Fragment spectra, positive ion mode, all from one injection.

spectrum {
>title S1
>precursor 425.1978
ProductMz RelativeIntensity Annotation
137.062 41
199.075 40 C13H11O2+
231.081 39 C17H11O+
259.077 45
263.108 27 C18H15O2+
276.080 32
291.101 100 C19H15O3+
323.127 94 C20H19O4+
393.154 35
393.170 29 C24H25O5+ loss of CH4O
}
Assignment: Likely formula C25H28O6 ([M+H]+, ion C25H29O6+). Estimated probability 0.71. tR 478 s.
Ranked candidates for C25H30O7 [M+H-H2O]+: COc1cc(C2Oc3c(OC)cc(C=CCO)cc3C2COC(=O)CC(C)C)ccc1O (in silico): 0.11; not listed: 0.89

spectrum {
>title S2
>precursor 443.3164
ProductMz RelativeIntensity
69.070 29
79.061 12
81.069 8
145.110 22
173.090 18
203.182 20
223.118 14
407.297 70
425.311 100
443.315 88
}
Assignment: Best ion formula, uncertain: C28H43O4+. This scan alone may not settle the call. tR 471 s.

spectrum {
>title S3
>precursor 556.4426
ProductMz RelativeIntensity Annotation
45.039 9
85.102 8 C6H13+
89.062 33
133.086 39 C6H13O3+
149.021 17
177.113 21 C8H17O4+
279.258 9
371.230 10 C16H35O9+
539.414 100 C28H59O9+ loss of NH3
556.441 99 precursor
}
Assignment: [M+NH4]+ of C28H58O9; a weak lead is Octaethylene glycol monododecyl ether, CCCCCCCCCCCCOCCOCCOCCOCCOCCOCCOCCOCCO or something close to it. Estimated probability 0.59. tR 479 s.
Ranked candidates for C28H58O9 [M+NH4]+: Octaethylene glycol monododecyl ether, CCCCCCCCCCCCOCCOCCOCCOCCOCCOCCOCCOCCO: 0.59; not listed: 0.41

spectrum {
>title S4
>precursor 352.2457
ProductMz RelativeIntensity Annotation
74.096 9 C4H12N+
81.018 22 CH5O4+
94.025 7 C3H5NNaO+
150.096 13
193.150 5
194.114 100 C9H17NNaO2+
222.143 10
}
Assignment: Likely formula C18H35NO4 ([M+Na]+, ion C18H35NNaO4+). This scan alone may not settle the call. Estimated probability 0.72. tR 471 s.
Ranked candidates for C18H35NO4 [M+Na]+: CCCCCCCCC1OOC(CCCCCCCC(N)=O)O1 (in silico): 0.14; not listed: 0.86

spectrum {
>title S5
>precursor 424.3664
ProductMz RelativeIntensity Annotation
57.077 11
89.060 67
133.085 55
195.123 8 C8H19O5+
231.080 7
239.147 100 C10H23O6+
248.087 7
323.134 8
407.327 16
407.350 9
}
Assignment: Likely Laureth-5, CCCCCCCCCCCCOCCOCCOCCOCCOCCO or a close isomer (C22H46O6, [M+NH4]+). Estimated probability 0.74. tR 478 s.
Ranked candidates for C22H46O6 [M+NH4]+: Laureth-5, CCCCCCCCCCCCOCCOCCOCCOCCOCCO: 0.47; CCCCCCCCCCC(C)OCCOCCOCCOCCOCCO: 0.17; CCCCCCCCCC(CC)OCCOCCOCCOCCOCCO: 0.09; CCCCCCCC(CCCC)OCCOCCOCCOCCOCCO: 0.04; not listed: 0.23

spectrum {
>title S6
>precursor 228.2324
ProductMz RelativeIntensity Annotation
41.045 3
43.057 4
57.072 4
74.062 9
83.083 2
88.077 25 C4H10NO+
93.070 2 C7H9+
102.092 27 C5H12NO+
116.109 2
228.230 100 precursor
}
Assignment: Likely Tetradecanamide, CCCCCCCCCCCCCC(N)=O or a close isomer (C14H29NO, [M+H]+). Estimated probability 0.89. tR 472 s.
Ranked candidates for C14H29NO [M+H]+: Tetradecanamide, CCCCCCCCCCCCCC(N)=O: 0.89; not listed: 0.11

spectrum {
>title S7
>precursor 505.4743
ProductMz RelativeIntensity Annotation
81.070 9 C6H9+
95.085 9 C7H11+
123.114 5
137.133 6 C10H17+
173.139 7
179.143 7 C12H19O+
228.233 100 C14H30NO+
243.213 14 C18H27+
261.226 11
278.252 16
}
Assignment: Best ion formula, uncertain: C32H61N2O2+. Estimated probability 0.68. tR 479 s.
Ranked candidates for C32H57NO2 [M+NH4]+: CCC=CCC=CCC=CCCCCCCCC(=O)NC(=O)CCCCCCCCCCCCC (in silico): 0.20; not listed: 0.80

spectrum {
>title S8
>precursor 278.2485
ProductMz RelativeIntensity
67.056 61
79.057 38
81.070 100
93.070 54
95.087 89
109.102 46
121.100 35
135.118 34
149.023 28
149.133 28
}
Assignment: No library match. Formula: undetermined. Low-mass fragments fit 149.133 C11H17+, 109.102 C8H13+, 95.087 C7H11+, 81.070 C6H9+. tR 472 s.

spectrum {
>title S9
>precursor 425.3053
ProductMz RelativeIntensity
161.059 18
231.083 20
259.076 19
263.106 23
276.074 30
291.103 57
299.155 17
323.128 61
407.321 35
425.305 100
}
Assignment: Best ion formula, uncertain: C28H41O3+. Another ion of the same compound would help confirm this. Some main peaks are unassigned, so the spectrum may be mixed. tR 470 s.

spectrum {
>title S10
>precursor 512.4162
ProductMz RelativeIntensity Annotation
45.037 6
87.046 3
89.061 47 C4H9O2+
133.087 45 C6H13O3+
177.115 22
239.164 3
283.177 12 C12H27O7+
327.205 100
495.398 7
512.413 61 precursor
}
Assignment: The ion is C26H58NO8+. Estimated probability 0.99. tR 473 s.

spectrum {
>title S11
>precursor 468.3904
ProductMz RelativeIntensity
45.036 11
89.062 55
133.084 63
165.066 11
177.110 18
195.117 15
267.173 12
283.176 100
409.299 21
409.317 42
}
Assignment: Best ion formula, uncertain: C24H54NO7+. tR 473 s.

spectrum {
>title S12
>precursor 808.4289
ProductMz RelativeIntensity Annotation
161.060 27 C10H9O2+
179.071 76 C10H11O3+
199.077 19 C13H11O2+
263.130 28
291.103 50 C19H15O3+
323.128 99 C20H19O4+
393.169 60 C24H25O5+
425.197 100 C25H29O6+
527.257 12
808.424 13 precursor
}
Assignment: Best ion formula, uncertain: C45H62NO12+. Estimated probability 0.80. tR 477 s.

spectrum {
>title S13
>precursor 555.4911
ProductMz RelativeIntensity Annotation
81.069 37 C6H9+
95.089 30
145.103 52 C11H13+
147.114 30 C6H15N2O2+
228.229 47
243.207 58 C13H27N2O2+
261.220 100 C18H29O+
310.317 33
514.418 28
520.353 28
}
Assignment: Best ion formula, uncertain: C36H63N2O2+. This scan alone may not settle the call. Estimated probability 0.87. tR 479 s.

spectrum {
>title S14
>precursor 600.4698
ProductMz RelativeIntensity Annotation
45.036 3
87.042 5
89.061 33 C4H9O2+
133.085 24 C6H13O3+
177.112 17 C8H17O4+
221.140 6 C10H21O5+
415.253 61 C18H39O10+
564.350 5
583.455 2
600.470 100 precursor
}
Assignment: Likely Polidocanol, CCCCCCCCCCCCOCCOCCOCCOCCOCCOCCOCCOCCOCCO or a close isomer (C30H62O10, [M+NH4]+). Estimated probability 0.71. tR 469 s.
Ranked candidates for C30H62O10 [M+NH4]+: Polidocanol, CCCCCCCCCCCCOCCOCCOCCOCCOCCOCCOCCOCCOCCO: 0.71; not listed: 0.29

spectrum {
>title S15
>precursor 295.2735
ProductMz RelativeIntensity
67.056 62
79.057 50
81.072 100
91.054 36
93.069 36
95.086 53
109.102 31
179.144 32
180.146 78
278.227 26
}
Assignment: The ion is C18H35N2O+. Another ion of the same compound would help confirm this. Some main peaks are unassigned, so the spectrum may be mixed. tR 476 s.

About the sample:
Source given for the study: unidentified soil organisms
Mass spectrometer: TripleTOF 5600
Sample: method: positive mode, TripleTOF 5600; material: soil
Dataset: Nitrogen deposition soil samples
